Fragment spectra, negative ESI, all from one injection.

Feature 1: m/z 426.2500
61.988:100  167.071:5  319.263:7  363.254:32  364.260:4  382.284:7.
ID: Tentative composition C22H36NO7-. Energy setting: 27.5.

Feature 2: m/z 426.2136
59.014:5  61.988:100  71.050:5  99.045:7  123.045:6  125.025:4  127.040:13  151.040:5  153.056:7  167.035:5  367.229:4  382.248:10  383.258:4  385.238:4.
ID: Tentative formulas, best first: C21H32NO8-, score 0.67. By mass alone: 153.056 C8H9O3-, 127.040 C6H7O3-, 99.045 C5H7O2-. Energy setting: 27.5.

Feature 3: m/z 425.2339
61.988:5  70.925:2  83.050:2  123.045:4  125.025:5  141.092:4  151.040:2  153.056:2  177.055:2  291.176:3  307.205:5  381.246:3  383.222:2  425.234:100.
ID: By mass alone: 141.092 C8H13O2-, 125.025 C6H5O3-, 123.045 C7H7O2-. Energy setting: 27.5.

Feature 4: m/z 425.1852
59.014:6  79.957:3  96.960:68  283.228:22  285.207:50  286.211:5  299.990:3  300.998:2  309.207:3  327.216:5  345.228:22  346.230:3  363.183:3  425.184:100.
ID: Tentative formulas, best first: C18H33O9S-, score 0.23. Neutral losses: SO3 to 345.228. By mass alone: 59.014 C2H3O2-. Energy setting: 27.5.

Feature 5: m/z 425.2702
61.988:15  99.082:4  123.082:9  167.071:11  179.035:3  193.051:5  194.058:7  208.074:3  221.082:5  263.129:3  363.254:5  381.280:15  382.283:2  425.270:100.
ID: Neutral losses: CO2 to 381.280. By mass alone: 123.082 C8H11O-, 99.082 C6H11O-. Energy setting: 27.5.

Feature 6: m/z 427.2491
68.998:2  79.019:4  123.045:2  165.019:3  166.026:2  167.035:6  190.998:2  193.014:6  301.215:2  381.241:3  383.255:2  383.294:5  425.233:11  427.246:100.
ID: By mass alone: 166.026 C6H4N3O3-, 165.019 C8H5O4-, 79.019 C5H3O-. Energy setting: 27.5.

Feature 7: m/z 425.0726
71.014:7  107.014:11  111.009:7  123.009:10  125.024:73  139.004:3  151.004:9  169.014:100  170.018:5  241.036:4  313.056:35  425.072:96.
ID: Main product ions: 313.056 C13H13O9-, 169.014 C7H5O5-, 125.024 C6H5O3-, 71.014 C3H3O2-. Tentatively O=C(OCC1OC(Oc2ccc(=O)oc2)C(O)C(O)C1O)c1cc(O)c(O)c(O)c1 or a related isomer (C18H18O12, [M-H]-). Energy setting: 27.5.
Possible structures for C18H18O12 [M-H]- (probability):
  O=C(OCC1OC(Oc2coccc2=O)C(O)C(O)C1O)c1cc(O)c(O)c(O)c1, p=0.22
  O=C(OCC1OC(Oc2ccc(=O)oc2)C(O)C(O)C1O)c1cc(O)c(O)c(O)c1, p=0.15
  other, p=0.63

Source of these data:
Species named by the depositors: Syzygium hancei
Mass spectrometer: Q Exactive
Data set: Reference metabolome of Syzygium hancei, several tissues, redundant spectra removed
